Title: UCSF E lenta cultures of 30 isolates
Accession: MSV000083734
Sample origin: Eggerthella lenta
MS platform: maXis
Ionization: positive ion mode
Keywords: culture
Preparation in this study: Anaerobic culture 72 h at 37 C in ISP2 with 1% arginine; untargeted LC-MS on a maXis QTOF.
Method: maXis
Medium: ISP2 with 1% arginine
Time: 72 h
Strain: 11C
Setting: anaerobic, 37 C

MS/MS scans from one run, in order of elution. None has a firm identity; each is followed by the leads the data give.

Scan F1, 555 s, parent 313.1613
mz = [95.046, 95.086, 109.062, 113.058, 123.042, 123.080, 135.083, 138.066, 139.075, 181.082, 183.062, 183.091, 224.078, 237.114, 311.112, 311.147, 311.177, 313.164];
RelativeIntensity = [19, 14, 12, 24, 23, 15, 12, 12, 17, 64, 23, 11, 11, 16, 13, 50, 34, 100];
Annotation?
By mass alone: 95.086 C7H11+.

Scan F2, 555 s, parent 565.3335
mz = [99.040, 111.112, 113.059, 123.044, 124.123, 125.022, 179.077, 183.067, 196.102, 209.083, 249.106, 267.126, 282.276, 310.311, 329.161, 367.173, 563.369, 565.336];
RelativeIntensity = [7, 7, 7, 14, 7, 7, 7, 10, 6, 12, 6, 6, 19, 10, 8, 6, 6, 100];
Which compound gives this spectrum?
No annotation.

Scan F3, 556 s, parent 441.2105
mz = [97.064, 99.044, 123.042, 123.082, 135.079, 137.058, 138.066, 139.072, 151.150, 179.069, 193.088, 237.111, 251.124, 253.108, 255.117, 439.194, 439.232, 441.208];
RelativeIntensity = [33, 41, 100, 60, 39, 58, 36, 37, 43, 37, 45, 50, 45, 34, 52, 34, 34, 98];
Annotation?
By mass alone: 138.066 C6H8N3O+.

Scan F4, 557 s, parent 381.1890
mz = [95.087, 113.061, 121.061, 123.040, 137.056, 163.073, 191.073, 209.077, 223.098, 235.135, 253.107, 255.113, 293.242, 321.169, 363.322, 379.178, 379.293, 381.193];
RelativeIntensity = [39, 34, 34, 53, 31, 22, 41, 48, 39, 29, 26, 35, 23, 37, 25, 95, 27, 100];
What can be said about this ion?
Mass differences fit C2H4O2 to 321.169. By mass alone: 95.087 C7H11+.

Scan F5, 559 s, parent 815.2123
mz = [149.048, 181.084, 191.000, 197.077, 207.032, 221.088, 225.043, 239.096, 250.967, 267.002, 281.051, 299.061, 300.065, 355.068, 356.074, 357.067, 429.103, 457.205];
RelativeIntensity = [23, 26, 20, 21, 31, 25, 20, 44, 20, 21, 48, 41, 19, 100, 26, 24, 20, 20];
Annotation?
Unknown.

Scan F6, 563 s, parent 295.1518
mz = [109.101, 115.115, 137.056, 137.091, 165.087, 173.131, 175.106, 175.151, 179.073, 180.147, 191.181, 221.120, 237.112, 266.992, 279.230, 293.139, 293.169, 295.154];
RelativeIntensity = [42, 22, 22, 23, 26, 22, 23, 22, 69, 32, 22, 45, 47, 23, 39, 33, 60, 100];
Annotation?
By mass alone: 109.101 C8H13+.

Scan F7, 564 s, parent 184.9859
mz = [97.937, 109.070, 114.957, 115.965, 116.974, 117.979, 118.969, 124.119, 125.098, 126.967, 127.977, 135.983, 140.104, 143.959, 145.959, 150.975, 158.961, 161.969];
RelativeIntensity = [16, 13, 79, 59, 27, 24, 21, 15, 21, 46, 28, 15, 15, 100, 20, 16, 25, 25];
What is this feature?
Reads as inorganic or metal-containing ion. Confidence 0.65.

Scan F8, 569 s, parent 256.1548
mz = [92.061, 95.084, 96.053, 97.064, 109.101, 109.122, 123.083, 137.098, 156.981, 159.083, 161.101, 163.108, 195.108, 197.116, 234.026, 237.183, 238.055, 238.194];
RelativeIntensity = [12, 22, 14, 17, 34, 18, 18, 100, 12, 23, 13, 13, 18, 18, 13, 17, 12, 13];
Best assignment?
Best ion formula, uncertain: C13H22NO4+. Some main peaks are unassigned, so the spectrum may be mixed.

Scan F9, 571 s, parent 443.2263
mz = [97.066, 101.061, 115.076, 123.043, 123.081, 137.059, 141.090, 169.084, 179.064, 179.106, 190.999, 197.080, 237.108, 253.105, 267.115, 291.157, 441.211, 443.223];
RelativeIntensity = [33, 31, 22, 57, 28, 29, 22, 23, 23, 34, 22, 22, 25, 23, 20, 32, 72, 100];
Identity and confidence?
By mass alone: 115.076 C6H11O2+, 101.061 C5H9O2+.

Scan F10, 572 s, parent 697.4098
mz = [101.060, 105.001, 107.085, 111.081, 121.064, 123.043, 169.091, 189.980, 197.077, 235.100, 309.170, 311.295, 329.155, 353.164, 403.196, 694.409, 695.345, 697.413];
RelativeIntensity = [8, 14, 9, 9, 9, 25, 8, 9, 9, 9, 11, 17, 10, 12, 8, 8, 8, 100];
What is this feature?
By mass alone: 111.081 C7H11O+, 101.060 C5H9O2+.

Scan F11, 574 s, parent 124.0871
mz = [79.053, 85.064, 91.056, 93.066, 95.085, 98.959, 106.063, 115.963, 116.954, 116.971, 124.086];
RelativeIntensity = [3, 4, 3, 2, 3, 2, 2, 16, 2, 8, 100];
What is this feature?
Best ion formula, uncertain: C6H10N3+. A better scan would help confirm this.

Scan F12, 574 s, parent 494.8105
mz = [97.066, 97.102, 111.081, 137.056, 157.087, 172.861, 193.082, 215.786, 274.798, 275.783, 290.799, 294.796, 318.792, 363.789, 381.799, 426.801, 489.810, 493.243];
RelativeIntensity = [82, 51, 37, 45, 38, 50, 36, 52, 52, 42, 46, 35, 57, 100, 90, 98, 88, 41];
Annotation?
By mass alone: 111.081 C7H11O+, 97.102 C7H13+.

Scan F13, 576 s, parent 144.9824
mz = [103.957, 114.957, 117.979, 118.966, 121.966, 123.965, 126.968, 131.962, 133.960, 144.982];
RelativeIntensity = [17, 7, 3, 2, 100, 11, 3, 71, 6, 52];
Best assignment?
Reads as inorganic or metal-containing ion. Confidence 0.80.

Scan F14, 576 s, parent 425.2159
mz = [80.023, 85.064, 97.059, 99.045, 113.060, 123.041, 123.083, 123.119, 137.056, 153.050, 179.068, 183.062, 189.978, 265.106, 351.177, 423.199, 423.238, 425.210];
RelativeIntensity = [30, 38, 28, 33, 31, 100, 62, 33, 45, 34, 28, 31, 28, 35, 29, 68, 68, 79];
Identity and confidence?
By mass alone: 99.045 C5H7O2+.

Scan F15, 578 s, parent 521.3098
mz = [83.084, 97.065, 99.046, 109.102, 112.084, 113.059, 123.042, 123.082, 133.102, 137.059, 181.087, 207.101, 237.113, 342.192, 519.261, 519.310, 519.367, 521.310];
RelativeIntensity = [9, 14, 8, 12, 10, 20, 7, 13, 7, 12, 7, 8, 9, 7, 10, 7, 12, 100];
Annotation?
By mass alone: 133.102 C10H13+, 123.082 C8H11O+, 109.102 C8H13+.

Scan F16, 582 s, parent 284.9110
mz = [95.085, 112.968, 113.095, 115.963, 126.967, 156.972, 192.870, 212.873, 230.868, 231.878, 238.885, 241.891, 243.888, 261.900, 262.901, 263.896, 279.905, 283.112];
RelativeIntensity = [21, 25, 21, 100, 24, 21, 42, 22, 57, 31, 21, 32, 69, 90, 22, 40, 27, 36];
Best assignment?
Reads as inorganic or metal-containing ion. Confidence 0.65.

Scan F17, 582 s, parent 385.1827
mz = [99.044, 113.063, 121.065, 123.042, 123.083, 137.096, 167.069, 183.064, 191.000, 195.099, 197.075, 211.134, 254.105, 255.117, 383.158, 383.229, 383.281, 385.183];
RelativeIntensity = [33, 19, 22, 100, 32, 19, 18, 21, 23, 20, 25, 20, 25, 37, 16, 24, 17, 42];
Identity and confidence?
Unassigned.

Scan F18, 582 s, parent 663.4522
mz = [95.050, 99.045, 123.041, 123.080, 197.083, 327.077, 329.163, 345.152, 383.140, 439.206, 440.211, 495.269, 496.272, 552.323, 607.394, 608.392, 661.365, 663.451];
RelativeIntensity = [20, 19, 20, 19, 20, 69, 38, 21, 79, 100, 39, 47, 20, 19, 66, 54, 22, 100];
ion = ["C6H7O+", "", "", "C8H11O+", "", "C18H16O4P+", "", "", "C22H24O4P+", "C26H32O4P+", "", "C30H40O4P+ (C12H24 lost)", "", "", "C38H56O4P+ (C4H8 lost)", "", "", "C42H64O4P+ (precursor)"]
Annotation?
C42H64O4P+; most likely C42H63O4P as [M+H]+. No structure assigned. A better scan would help confirm this. Confidence 0.75.
Structure candidates for C42H63O4P [M+H]+, most likely first: Tris(2,4-di-tert-butylphenyl)phosphate, CC(C)(C)c1ccc(OP(=O)(Oc2ccc(C(C)(C)C)cc2C(C)(C)C)Oc2ccc(C(C)(C)C)cc2C(C)(C)C)c(C(C)(C)C)c1, p=0.19; tris(2,6-ditert-butylphenyl) phosphate, CC(C)(C)c1cccc(C(C)(C)C)c1OP(=O)(Oc1c(C(C)(C)C)cccc1C(C)(C)C)Oc1c(C(C)(C)C)cccc1C(C)(C)C, p=0.05; something else, p=0.76

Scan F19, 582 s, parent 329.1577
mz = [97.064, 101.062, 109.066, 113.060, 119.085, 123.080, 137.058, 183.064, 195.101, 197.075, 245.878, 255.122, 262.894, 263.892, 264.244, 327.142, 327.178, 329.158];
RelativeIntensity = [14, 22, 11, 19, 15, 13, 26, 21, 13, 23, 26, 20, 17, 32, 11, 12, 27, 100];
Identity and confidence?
Best ion formula, uncertain: C14H26NaO7+. Another ion of the same compound would help confirm this.

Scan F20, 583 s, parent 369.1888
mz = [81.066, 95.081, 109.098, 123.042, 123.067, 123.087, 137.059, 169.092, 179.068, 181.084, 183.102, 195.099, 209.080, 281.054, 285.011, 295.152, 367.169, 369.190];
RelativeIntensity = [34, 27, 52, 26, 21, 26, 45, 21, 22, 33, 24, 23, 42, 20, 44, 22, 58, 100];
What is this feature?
No annotation.

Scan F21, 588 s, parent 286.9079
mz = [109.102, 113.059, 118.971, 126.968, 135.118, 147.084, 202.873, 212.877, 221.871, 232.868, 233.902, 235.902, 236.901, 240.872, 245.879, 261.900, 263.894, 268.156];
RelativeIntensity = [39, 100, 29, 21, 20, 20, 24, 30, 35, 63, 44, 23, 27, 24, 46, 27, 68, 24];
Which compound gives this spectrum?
Reads as inorganic or metal-containing ion. Confidence 0.65.

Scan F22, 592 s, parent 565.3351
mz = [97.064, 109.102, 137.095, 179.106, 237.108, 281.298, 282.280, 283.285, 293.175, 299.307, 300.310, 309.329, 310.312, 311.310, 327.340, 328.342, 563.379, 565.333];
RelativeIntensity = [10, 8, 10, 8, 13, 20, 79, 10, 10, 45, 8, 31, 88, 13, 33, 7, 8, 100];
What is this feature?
By mass alone: 109.102 C8H13+.

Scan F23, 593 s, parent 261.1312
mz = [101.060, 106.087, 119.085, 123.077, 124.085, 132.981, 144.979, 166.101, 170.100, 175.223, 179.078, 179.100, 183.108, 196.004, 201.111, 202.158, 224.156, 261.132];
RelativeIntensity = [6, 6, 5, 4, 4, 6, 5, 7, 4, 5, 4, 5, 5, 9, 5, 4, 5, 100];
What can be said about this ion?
Mass differences fit C2H4O2 to 201.111. By mass alone: 119.085 C9H11+, 106.087 C4H12NO2+.

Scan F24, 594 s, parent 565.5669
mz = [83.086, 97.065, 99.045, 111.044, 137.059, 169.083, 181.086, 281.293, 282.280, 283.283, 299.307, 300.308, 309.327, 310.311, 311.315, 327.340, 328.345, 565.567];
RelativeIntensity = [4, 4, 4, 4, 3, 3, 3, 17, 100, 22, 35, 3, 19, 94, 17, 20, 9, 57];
ion = ["C6H11+", "C6H9O+", "", "C6H7O2+", "", "", "", "", "C18H36NO+", "", "C18H39N2O+", "", "C20H41N2+", "C20H40NO+", "", "", "", "C36H73N2O2+ (precursor)"]
What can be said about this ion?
[M+H]+ of C36H72N2O2; probably N-[2-(hexadecanoylamino)ethyl]octadecanamide, CCCCCCCCCCCCCCCCCC(=O)NCCNC(=O)CCCCCCCCCCCCCCC or a near isomer. Confidence 0.72.
Structure candidates for C36H72N2O2 [M+H]+, most likely first: N-[2-(hexadecanoylamino)ethyl]octadecanamide, CCCCCCCCCCCCCCCCCC(=O)NCCNC(=O)CCCCCCCCCCCCCCC, p=0.72; something else, p=0.28

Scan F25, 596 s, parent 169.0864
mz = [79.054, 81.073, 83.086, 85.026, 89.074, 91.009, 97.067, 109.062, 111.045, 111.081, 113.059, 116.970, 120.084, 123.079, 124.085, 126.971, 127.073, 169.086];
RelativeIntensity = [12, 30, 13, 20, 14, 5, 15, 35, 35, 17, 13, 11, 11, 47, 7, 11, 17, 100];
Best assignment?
C9H13O3+; most likely C9H12O3 as [M+H]+. No structure assigned.
